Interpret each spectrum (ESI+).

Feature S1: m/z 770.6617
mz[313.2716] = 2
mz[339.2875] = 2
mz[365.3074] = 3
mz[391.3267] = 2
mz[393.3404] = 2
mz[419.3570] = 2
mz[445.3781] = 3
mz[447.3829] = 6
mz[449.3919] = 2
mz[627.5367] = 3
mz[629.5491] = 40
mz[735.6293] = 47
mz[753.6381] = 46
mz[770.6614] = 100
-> Precursor loses NH3 to 753.6381, H2O + NH3 to 735.6293. C49H88NO5+; most likely C49H84O5 as [M+NH4]+. No structure assigned. (p = 0.89). tR 540 s.

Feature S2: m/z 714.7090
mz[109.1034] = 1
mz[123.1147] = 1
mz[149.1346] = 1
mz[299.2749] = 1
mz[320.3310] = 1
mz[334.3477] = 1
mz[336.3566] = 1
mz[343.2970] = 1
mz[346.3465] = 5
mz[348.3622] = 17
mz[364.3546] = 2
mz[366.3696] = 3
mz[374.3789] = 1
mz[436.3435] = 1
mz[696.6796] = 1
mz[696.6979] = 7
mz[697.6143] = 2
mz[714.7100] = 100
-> Precursor loses H2O to 696.6979. Fragments: 696.6979 C48H90NO+, 348.3622 C24H46N+. Tentatively the lipid Cer 48:2;O2 (C48H93NO3, [M+H-H2O]+). (p = 0.52). tR 577 s.

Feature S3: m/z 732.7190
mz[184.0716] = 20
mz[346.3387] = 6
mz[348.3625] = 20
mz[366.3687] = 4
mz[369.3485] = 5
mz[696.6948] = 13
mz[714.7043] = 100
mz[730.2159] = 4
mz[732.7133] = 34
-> Best ion formula, uncertain: C48H94NO3+. Another ion of the same compound would help confirm this. tR 578 s.

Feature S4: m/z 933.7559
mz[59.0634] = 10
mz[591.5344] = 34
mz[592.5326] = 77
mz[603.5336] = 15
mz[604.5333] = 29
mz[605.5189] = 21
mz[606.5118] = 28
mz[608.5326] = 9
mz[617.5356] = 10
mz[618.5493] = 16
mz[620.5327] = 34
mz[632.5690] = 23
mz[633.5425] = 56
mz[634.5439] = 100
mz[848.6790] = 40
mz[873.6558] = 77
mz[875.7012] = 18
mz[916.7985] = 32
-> Best ion formula, uncertain: C59H101N2O6+. Another ion of the same compound would help confirm this. (p = 0.54). tR 594 s.

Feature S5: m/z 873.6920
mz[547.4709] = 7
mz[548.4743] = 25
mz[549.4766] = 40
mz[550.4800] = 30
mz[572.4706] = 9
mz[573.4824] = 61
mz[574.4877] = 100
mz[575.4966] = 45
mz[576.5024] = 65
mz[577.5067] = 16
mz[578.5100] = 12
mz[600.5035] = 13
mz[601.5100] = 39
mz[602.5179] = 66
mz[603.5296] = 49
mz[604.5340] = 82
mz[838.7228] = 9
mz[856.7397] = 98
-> Ion formula C55H94NaO6+; adduct and structure open. Another ion of the same compound would help confirm this. tR 603 s.

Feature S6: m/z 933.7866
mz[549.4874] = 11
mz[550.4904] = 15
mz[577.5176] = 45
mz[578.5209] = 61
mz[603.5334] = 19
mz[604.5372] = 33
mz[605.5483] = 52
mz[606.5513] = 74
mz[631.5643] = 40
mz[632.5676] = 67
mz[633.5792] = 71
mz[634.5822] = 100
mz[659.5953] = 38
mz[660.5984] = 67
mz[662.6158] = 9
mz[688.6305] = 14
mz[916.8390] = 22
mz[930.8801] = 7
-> Fragment formulas: 633.5792 C41H77O4+, 631.5643 C41H75O4+, 605.5483 C39H73O4+, 577.5176 C37H69O4+. Best ion formula, uncertain: C61H105O6+. tR 659 s.

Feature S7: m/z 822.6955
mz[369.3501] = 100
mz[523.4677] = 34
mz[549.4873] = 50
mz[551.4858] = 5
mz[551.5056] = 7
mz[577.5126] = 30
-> Main product ions: 549.4873 C35H65O4+, 369.3501 C27H45+. Best ion formula, uncertain: C53H92NO5+. (p = 0.52). tR 664 s.

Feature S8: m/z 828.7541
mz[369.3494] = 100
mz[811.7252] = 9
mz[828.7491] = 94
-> Formula: undetermined. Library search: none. tR 710 s.

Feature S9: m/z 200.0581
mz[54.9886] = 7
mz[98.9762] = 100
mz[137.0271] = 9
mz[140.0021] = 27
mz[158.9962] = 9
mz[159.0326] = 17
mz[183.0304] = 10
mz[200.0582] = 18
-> Reads as calcium adduct ion (CaC7H14NO3+). (p = 0.58). tR 729 s.

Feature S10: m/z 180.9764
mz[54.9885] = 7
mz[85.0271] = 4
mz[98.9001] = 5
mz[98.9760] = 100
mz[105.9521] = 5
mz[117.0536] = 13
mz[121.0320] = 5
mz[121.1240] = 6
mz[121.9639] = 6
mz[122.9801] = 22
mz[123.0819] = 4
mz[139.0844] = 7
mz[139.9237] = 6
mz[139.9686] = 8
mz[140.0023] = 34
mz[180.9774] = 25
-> Likely inorganic or metal-containing ion. (p = 0.80). tR 734 s.

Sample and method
Sample origin: Homo sapiens
Study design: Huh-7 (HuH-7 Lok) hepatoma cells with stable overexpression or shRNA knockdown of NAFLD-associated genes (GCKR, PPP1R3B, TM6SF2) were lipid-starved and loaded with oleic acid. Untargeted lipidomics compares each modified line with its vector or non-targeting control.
Run details: strain: HuH-7 Lok; method: positive mode QTOF lipidomics; medium: delipidated serum DMEM; material: cultured hepatoma cells; time: 24 h; genotype: GCKR P446L overexpression; treatment: oleic acid 200 uM
Project: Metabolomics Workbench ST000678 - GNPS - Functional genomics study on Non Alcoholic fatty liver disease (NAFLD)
